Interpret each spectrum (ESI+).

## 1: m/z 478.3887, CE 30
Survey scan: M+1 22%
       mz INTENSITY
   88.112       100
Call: Composition C29H52NO4+; not identified further. Class: Steroids and steroid derivatives. Confidence 0.93. Retention time: 20.8 min.
Annotated peaks: m/z 88.112 C5H14N+

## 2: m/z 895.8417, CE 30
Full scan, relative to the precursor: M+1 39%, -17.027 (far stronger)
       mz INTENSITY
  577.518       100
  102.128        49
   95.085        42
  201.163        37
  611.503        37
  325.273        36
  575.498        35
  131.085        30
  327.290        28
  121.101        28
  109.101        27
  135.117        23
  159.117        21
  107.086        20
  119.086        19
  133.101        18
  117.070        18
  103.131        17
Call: Composition C55H111N2O6+; not identified further. Another ion of the same compound would help confirm this. Confidence 0.93. Retention time: 20.8 min.
Annotated peaks: m/z 575.498 C32H67N2O6+ | m/z 325.273 C20H37O3+ | m/z 201.163 C15H21+ | m/z 159.117 C12H15+ | m/z 135.117 C10H15+ | m/z 133.101 C10H13+ | m/z 131.085 C10H11+ | m/z 121.101 C9H13+ | m/z 119.086 C9H11+ | m/z 117.070 C9H9+ | m/z 109.101 C8H13+ | m/z 107.086 C8H11+ | m/z 102.128 C6H16N+ | m/z 95.085 C7H11+

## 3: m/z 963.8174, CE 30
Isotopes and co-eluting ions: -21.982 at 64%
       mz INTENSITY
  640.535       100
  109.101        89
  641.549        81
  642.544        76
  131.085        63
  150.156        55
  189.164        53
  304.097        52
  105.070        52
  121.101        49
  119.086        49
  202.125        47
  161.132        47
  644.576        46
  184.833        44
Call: Best ion formula, uncertain: C62H108NO6+. What was isolated is the M+1 isotope of that ion. Confidence 0.85. Retention time: 20.8 min.

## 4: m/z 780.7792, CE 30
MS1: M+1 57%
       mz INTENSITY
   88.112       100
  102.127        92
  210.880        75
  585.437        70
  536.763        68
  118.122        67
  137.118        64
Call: Best ion formula, uncertain: C50H102NO4+. This scan alone may not settle the call. Retention time: 20.8 min.

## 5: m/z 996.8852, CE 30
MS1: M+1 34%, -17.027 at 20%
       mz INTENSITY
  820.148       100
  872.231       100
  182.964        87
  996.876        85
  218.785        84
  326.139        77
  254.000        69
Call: Best ion formula, uncertain: C64H116NO6+. What was isolated is the M+2 isotope of that ion. Retention time: 20.8 min.

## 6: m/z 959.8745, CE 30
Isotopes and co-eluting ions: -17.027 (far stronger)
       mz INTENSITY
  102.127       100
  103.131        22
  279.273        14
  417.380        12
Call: Best ion formula, uncertain: C60H115N2O6+. Another ion of the same compound would help confirm this. Confidence 0.87. Retention time: 20.8 min.
Annotated peaks: m/z 102.127 C6H16N+

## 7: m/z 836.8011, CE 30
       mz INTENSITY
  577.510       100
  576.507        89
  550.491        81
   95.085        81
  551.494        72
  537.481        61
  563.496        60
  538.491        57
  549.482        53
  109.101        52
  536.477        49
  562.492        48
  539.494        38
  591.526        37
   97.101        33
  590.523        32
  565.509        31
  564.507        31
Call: Small ions: 109.101 C8H13+, 97.101 C7H13+, 95.085 C7H11+. Formula: undetermined. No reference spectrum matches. Retention time: 20.8 min.

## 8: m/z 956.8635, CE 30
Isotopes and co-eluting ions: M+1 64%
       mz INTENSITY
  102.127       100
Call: Best ion formula, uncertain: C61H114NO6+. Confidence 0.82. Retention time: 20.8 min.

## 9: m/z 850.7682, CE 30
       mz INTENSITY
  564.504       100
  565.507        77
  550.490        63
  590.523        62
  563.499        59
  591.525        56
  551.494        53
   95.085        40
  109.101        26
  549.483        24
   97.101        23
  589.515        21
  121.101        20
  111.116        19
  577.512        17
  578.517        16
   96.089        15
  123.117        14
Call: Small ions: 123.117 C9H15+, 121.101 C9H13+, 111.116 C8H15+, 109.101 C8H13+, 97.101 C7H13+, 95.085 C7H11+. Formula: undetermined. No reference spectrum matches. Retention time: 20.8 min.

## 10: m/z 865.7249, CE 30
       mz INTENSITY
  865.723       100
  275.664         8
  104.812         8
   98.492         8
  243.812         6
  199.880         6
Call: Best ion formula, uncertain: C54H98NaO6+. This scan alone may not settle the call. The spectrum may be mixed. Retention time: 20.8 min.

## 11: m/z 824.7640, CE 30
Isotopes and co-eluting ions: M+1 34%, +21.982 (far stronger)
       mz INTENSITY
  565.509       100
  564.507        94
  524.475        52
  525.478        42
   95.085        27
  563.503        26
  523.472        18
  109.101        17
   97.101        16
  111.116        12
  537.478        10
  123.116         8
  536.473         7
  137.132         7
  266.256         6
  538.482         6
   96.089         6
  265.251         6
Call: Small ions: 137.132 C10H17+, 123.116 C9H15+, 111.116 C8H15+, 109.101 C8H13+, 97.101 C7H13+, 95.085 C7H11+. Formula: undetermined. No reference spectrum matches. Retention time: 20.8 min.

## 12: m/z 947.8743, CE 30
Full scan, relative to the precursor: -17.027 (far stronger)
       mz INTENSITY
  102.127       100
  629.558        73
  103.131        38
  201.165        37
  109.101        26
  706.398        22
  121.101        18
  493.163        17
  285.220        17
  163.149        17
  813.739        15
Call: Small ions: 121.101 C9H13+, 109.101 C8H13+, 102.127 C6H16N+. Formula: undetermined. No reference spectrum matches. Retention time: 20.8 min.

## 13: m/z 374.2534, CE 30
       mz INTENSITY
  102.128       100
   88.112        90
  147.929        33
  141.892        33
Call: Best ion formula, uncertain: C19H36NO6+. Confidence 0.71. Retention time: 20.8 min.
Annotated peaks: m/z 102.128 C6H16N+ | m/z 88.112 C5H14N+

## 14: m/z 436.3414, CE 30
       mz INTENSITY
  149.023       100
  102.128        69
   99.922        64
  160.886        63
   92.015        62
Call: Best ion formula, uncertain: C26H46NO4+. Some main peaks are unassigned, so the spectrum may be mixed. Retention time: 20.8 min.

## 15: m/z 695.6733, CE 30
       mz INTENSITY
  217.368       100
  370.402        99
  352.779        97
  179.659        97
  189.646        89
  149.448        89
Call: Best ion formula, uncertain: C44H88NO4+. What was isolated is the M+1 isotope of that ion. Retention time: 20.8 min.

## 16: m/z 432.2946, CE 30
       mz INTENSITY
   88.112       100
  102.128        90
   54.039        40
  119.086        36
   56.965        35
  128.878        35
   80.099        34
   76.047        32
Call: Best ion formula, uncertain: C22H42NO7+. This scan alone may not settle the call. Confidence 0.71. Retention time: 20.8 min.
Annotated peaks: m/z 119.086 C9H11+ | m/z 102.128 C6H16N+ | m/z 88.112 C5H14N+

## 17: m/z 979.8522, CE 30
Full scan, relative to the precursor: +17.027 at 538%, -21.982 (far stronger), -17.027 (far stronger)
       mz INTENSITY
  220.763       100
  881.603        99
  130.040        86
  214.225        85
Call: Best ion formula, uncertain: C63H112NO6+. What was isolated is the M+1 isotope of that ion. Retention time: 20.8 min.

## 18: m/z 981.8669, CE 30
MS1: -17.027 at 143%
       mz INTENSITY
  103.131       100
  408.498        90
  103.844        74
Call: Best ion formula, uncertain: C63H114NO6+. What was isolated is the M+1 isotope of that ion. Retention time: 20.8 min.

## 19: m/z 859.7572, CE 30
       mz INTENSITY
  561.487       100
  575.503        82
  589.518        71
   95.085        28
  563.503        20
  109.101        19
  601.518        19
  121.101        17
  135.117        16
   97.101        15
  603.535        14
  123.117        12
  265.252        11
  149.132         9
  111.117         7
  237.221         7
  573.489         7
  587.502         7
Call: Best ion formula, uncertain: C54H100NO6+. Retention time: 20.8 min.

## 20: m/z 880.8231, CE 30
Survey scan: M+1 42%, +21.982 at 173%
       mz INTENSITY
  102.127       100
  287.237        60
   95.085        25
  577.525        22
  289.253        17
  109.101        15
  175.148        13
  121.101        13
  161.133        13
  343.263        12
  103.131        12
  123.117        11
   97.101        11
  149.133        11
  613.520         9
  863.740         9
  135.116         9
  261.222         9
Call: Best ion formula, uncertain: C55H108NO6+. What was isolated is the M+2 isotope of that ion. Confidence 0.53. Retention time: 20.8 min.

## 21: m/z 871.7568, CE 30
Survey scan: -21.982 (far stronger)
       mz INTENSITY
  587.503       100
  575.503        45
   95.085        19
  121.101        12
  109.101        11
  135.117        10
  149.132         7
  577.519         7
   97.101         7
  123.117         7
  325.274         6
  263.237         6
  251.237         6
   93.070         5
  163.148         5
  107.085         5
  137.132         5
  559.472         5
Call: Best ion formula, uncertain: C55H100NO6+. Retention time: 20.9 min.

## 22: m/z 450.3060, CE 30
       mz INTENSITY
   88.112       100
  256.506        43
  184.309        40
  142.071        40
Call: Best ion formula, uncertain: C22H44NO8+. Another ion of the same compound would help confirm this. Retention time: 20.9 min.

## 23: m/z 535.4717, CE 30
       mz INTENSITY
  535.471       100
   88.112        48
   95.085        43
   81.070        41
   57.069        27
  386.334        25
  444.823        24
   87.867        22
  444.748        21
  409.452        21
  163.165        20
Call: Best ion formula, uncertain: C34H63O4+. The call may need more than this one scan. Retention time: 20.9 min.

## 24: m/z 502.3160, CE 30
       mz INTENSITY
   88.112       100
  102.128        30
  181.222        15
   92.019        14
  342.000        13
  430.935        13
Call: Small ions: 102.128 C6H16N+, 88.112 C5H14N+. Candidate ion formulas, none certain: C29H44NO6+ (score 0.39, explains 51%). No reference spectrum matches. Retention time: 20.9 min.

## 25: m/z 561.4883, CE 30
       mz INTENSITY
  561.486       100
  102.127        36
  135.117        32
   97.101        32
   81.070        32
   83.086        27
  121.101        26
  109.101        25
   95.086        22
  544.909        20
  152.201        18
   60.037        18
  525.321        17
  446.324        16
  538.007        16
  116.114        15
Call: Composition C36H65O4+; not identified further. This scan alone may not settle the call. Confidence 0.97. Retention time: 20.9 min.
Annotated peaks: m/z 561.486 precursor | m/z 135.117 C10H15+ | m/z 121.101 C9H13+ | m/z 109.101 C8H13+ | m/z 97.101 C7H13+ | m/z 95.086 C7H11+ | m/z 83.086 C6H11+ | m/z 81.070 C6H9+

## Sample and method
Sample origin: Caenorhabditis elegans
Mass spectrometer: Thermo Orbitrap ID-X Tribrid
Time: day 1 adult
Method: positive mode lipidomics, C18
Medium: NGM plates with OP50, 51 mM NaCl
Genotype: wild type
Material: whole worms (day 1 adults)
Sample: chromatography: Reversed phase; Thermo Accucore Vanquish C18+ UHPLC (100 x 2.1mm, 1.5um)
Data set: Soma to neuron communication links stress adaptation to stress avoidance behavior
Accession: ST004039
